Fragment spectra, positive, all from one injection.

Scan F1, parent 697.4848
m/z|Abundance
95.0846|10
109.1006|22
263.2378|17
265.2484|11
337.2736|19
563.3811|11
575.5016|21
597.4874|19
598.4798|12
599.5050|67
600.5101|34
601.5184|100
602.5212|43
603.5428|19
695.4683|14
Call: C39H70O8P+; most likely C39H69O8P as [M+H]+. No structure assigned. Likely class: Glycerophospholipids. This scan alone may not settle the call. RT = 573 s.
Assigned peaks: 109.1006 C8H13+; 263.2378 C18H31O+; 337.2736 C21H37O3+; 575.5016 C37H67O4+; 597.4874 C39H65O4+ loss of H5O4P; 599.5050 C39H67O4+ loss of H3PO4; 600.5101 C39H68O4+•; 601.5184 C39H69O4+ loss of HO4P

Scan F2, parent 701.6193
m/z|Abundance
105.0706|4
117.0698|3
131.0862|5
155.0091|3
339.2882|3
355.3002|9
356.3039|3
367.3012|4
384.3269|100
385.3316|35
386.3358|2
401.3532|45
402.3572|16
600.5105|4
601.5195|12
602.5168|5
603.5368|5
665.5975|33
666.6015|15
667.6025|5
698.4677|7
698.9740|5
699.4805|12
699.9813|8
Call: Ion formula probably C44H81N2O4+. Likely class: Fatty Acyls. RT = 577 s.
Assigned peaks: 105.0706 C8H9+; 131.0862 C10H11+; 355.3002 C25H39O+; 384.3269 C26H42NO+; 401.3532 C26H45N2O+; 601.5195 C39H69O4+; 603.5368 C39H71O4+ loss of C5H10N2; 665.5975 C44H77N2O2+ loss of 2 H2O
Candidates for C44H80N2O4 [M+H]+, with the chance of each: CCCCCCC(O)CCCCCCCCCCC(=O)NCc1cccc(CNC(=O)CCCCCCCCCCC(O)CCCCCC)c1 (0.28); CCCCCCC(O)CCCCCCCCCCC(=O)NCc1ccc(CNC(=O)CCCCCCCCCCC(O)CCCCCC)cc1 (0.17); CCCCCCCC(O)CCCCCCCCCC(=O)NCc1cccc(CNC(=O)CCCCCCCCCC(O)CCCCCCC)c1 (0.03); something else (0.52)

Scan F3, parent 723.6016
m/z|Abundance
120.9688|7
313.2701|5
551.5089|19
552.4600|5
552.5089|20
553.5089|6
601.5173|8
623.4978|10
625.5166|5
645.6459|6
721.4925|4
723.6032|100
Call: Ion formula probably C44H80N2NaO4+. Another ion of the same compound would help confirm this. RT = 579 s.
Assigned peaks: 551.5089 C38H65NO+•; 723.6032 C44H80N2NaO4+ precursor

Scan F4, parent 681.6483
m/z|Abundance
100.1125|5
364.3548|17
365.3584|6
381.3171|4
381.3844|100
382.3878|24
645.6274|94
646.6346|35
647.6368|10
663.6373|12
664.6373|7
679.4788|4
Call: Tentatively CCCCCCC(O)CCCCCCCCCCC(=O)NCCCCCCNC(=O)CCCCCCCCCCC(O)CCCCCC or a related isomer (C42H84N2O4, [M+H]+). Likely class: Fatty Acyls. RT = 581 s.
Assigned peaks: 100.1125 C6H14N+; 381.3844 C24H49N2O+; 645.6274 C42H81N2O2+ loss of 2 H2O; 663.6373 C42H83N2O3+ loss of H2O
Candidates for C42H84N2O4 [M+H]+, with the chance of each: CCCCCCC(O)CCCCCCCCCCC(=O)NCCCCCCNC(=O)CCCCCCCCCCC(O)CCCCCC (0.51); CCCCCCCCC(O)CCCCCCCCC(=O)NCCCCCCNC(=O)CCCCCCCCC(O)CCCCCCCC (0.04); something else (0.45)

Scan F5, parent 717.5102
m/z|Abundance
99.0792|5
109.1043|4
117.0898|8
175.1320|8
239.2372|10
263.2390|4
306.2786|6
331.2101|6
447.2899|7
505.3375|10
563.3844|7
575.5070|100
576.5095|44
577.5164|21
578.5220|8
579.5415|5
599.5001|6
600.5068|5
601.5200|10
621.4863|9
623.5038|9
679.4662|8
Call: Ion formula probably C39H74O9P+. This scan alone may not settle the call. RT = 584 s

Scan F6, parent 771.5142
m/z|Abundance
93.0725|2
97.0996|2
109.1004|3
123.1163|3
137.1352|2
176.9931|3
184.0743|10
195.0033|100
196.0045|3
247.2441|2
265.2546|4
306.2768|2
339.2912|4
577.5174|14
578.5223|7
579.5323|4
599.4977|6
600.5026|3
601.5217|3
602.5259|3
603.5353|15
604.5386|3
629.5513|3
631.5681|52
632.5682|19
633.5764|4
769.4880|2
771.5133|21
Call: Ion formula probably C40H77NaO10P+. RT = 587 s.
Assigned peaks: 195.0033 C3H9NaO6P+; 771.5133 C40H77NaO10P+ precursor

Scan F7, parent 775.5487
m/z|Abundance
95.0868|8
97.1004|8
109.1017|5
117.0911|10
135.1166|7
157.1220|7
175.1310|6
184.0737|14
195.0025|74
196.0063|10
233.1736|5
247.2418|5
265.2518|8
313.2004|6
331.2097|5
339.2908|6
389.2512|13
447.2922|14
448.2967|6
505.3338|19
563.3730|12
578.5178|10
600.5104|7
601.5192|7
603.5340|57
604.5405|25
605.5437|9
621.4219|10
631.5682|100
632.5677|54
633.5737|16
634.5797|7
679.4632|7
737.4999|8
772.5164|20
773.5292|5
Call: C42H80O10P+; most likely C42H79O10P as [M+H]+. No structure assigned. RT = 610 s.
Assigned peaks: 97.1004 C7H13+; 109.1017 C8H13+; 117.0911 C6H13O2+; 135.1166 C10H15+; 157.1220 C9H17O2+; 184.0737 C9H12O4+•; 247.2418 C18H31+; 265.2518 C18H33O+; 313.2004 C17H29O5+; 339.2908 C21H39O3+; 563.3730 C29H56O8P+; 601.5192 C39H69O4+; 603.5340 C39H71O4+; 604.5405 C39H72O4+•; 631.5682 C41H75O4+

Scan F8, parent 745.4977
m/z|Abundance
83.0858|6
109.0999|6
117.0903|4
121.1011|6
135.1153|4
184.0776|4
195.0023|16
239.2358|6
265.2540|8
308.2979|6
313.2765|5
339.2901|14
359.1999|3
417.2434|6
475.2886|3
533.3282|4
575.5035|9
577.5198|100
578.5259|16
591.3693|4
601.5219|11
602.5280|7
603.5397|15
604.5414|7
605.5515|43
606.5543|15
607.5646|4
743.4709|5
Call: Ion formula probably C40H74O10P+. This scan alone may not settle the call. RT = 619 s.
Assigned peaks: 83.0858 C6H11+; 121.1011 C9H13+; 265.2540 C18H33O+; 339.2901 C21H39O3+; 575.5035 C37H67O4+; 577.5198 C37H69O4+; 601.5219 C39H69O4+; 605.5515 C39H73O4+

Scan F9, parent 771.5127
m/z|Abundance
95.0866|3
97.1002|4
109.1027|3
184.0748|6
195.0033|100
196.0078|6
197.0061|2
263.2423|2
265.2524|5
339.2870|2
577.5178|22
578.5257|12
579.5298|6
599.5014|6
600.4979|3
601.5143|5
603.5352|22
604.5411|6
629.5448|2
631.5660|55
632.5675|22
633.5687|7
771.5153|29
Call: Ion formula probably C40H77NaO10P+. RT = 620 s.
Assigned peaks: 195.0033 C3H9NaO6P+; 265.2524 C18H33O+; 601.5143 C37H70NaO4+; 631.5660 C39H76NaO4+; 771.5153 C40H77NaO10P+ precursor

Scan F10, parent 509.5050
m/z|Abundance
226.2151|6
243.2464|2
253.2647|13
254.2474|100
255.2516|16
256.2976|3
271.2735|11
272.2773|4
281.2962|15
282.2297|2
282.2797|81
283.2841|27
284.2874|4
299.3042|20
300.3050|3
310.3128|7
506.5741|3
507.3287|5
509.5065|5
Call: Tentatively N-[2-(tetradecanoylamino)ethyl]hexadecanamide, CCCCCCCCCCCCCCCC(=O)NCCNC(=O)CCCCCCCCCCCCC or a related isomer (C32H64N2O2, [M+H]+). Likely class: Fatty Acyls. RT = 670 s.
Assigned peaks: 253.2647 C16H33N2+; 254.2474 C16H32NO+; 271.2735 C16H35N2O+; 281.2962 C18H37N2+; 282.2797 C18H36NO+; 509.5065 C32H65N2O2+ precursor
Candidates for C32H64N2O2 [M+H]+, with the chance of each: N-[2-(tetradecanoylamino)ethyl]hexadecanamide, CCCCCCCCCCCCCCCC(=O)NCCNC(=O)CCCCCCCCCCCCC (0.50); something else (0.50)

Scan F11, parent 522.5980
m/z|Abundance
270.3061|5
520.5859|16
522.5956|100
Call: Ion formula probably C36H76N+. This scan alone may not settle the call. RT = 687 s

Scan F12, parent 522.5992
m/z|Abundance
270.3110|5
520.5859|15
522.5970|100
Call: Composition C36H76N+; not identified further. This scan alone may not settle the call. RT = 713 s

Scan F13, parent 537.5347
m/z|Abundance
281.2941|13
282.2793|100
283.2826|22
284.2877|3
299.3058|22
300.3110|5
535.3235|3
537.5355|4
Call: Tentatively N-[2-(hexadecanoylamino)ethyl]hexadecanamide, CCCCCCCCCCCCCCCC(=O)NCCNC(=O)CCCCCCCCCCCCCCC or a related isomer (C34H68N2O2, [M+H]+). Likely class: Fatty Acyls. RT = 718 s.
Assigned peaks: 281.2941 C18H37N2+; 282.2793 C18H36NO+; 299.3058 C18H39N2O+; 537.5355 C34H69N2O2+ precursor
Candidates for C34H68N2O2 [M+H]+, with the chance of each: N-[2-(hexadecanoylamino)ethyl]hexadecanamide, CCCCCCCCCCCCCCCC(=O)NCCNC(=O)CCCCCCCCCCCCCCC (0.68); something else (0.32)

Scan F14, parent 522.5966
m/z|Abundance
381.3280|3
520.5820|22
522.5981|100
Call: Ion formula probably C36H76N+. RT = 753 s

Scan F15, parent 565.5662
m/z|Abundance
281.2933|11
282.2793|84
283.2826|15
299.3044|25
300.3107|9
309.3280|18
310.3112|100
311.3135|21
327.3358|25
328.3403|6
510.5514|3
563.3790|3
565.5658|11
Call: Likely N-[2-(hexadecanoylamino)ethyl]octadecanamide, CCCCCCCCCCCCCCCCCC(=O)NCCNC(=O)CCCCCCCCCCCCCCC or a close isomer (C36H72N2O2, [M+H]+). Likely class: Fatty Acyls. RT = 785 s.
Assigned peaks: 282.2793 C18H36NO+; 299.3044 C18H39N2O+; 309.3280 C20H41N2+; 310.3112 C20H40NO+; 327.3358 C20H43N2O+; 565.5658 C36H73N2O2+ precursor
Candidates for C36H72N2O2 [M+H]+, with the chance of each: N-[2-(hexadecanoylamino)ethyl]octadecanamide, CCCCCCCCCCCCCCCCCC(=O)NCCNC(=O)CCCCCCCCCCCCCCC (0.73); something else (0.27)

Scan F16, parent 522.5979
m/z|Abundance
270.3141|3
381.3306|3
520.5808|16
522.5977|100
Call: Composition C36H76N+; not identified further. RT = 785 s

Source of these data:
Mass spectrometer: maXis
This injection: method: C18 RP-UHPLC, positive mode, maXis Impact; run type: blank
Dataset: GFOP - Food - Plate11 grain nut
Keywords: Global FoodOmics, GFOP, food, grain, nut, metabolome
MassIVE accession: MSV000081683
